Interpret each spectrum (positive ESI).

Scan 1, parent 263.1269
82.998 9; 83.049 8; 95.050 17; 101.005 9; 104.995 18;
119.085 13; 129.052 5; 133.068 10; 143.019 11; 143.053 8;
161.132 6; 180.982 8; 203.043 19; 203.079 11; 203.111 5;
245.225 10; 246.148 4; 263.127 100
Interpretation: Ion formula C15H19O4+; adduct and structure open. This scan alone may not settle the call. Eluted at 1.0 min.

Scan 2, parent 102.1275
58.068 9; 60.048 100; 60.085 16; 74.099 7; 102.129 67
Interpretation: Best ion formula, uncertain: C6H16N+. Eluted at 1.0 min.

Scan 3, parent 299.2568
57.073 5; 67.057 5; 69.072 5; 71.087 6; 81.071 9 C6H9+;
83.085 7 C6H11+; 95.086 5 C7H11+; 97.102 5; 125.131 6; 130.939 23;
151.114 4; 161.135 8; 187.000 23; 243.067 17; 245.224 13;
263.238 16 C18H31O+ (loss of 2 H2O); 281.247 100 C18H33O2+ (loss of H2O); 299.258 36 precursor
Interpretation: Best ion formula, uncertain: C18H35O3+. This scan alone may not settle the call. (p = 0.83). Eluted at 1.0 min.
Chance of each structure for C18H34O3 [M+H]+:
  10-Oxooctadecanoic acid, CCCCCCCCC(=O)CCCCCCCCC(=O)O 0.09
  12-Oxooctadecanoic acid, CCCCCCC(=O)CCCCCCCCCCC(=O)O 0.05
  4-Oxooctadecanoic acid, CCCCCCCCCCCCCCC(=O)CCC(=O)O 0.03
  not listed 0.83

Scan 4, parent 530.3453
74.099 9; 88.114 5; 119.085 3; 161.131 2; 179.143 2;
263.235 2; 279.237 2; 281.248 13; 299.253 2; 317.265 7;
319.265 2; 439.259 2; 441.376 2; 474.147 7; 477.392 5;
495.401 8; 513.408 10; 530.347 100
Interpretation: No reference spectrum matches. No confident formula. By mass alone: 119.085 C9H11+. Eluted at 1.0 min.

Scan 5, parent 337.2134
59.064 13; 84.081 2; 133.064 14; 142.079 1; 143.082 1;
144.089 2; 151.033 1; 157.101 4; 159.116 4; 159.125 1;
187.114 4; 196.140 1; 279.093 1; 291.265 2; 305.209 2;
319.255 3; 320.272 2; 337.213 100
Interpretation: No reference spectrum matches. No confident formula. By mass alone: 157.101 C12H13+, 84.081 C5H10N+. Eluted at 1.0 min.

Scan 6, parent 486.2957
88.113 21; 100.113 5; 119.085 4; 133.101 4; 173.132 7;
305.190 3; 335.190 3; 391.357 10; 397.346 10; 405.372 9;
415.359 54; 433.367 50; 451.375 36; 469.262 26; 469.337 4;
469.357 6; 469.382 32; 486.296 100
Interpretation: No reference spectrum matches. No confident formula. By mass alone: 173.132 C13H17+, 133.101 C10H13+, 119.085 C9H11+, 100.113 C6H14N+. Eluted at 1.0 min.

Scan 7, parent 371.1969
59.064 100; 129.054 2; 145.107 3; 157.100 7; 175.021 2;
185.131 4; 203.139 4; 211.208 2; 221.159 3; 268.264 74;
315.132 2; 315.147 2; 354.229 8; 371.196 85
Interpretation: Ion formula C21H27N2O4+; adduct and structure open. Another ion of the same compound would help confirm this. Some main peaks are unassigned, so the spectrum may be mixed. Eluted at 1.1 min.

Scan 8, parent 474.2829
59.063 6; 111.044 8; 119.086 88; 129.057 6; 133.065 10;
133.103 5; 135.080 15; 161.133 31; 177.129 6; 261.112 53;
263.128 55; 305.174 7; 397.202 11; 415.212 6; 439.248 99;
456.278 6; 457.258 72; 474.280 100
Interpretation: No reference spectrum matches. Ranked ion formulas (unconfirmed): C27H40NO6+ 0.55. Top candidate: [M+NH4]+ of C27H36O6. If C27H40NO6+: fragments: 457.258 C27H37O6+, 439.248 C27H35O5+, 415.212 C24H31O6+, 397.202 C24H29O5+, 305.174 C18H25O4+, 263.128 C15H19O4+, 261.112 C15H17O4+, 161.133 C12H17+, 135.080 C9H11O+, 133.065 C9H9O+, 119.086 C9H11+, 111.044 C6H7O2+. Neutral losses: NH3 to 457.258. Eluted at 1.0 min.

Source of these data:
Method: positive mode
Run type: pooled QC
Title: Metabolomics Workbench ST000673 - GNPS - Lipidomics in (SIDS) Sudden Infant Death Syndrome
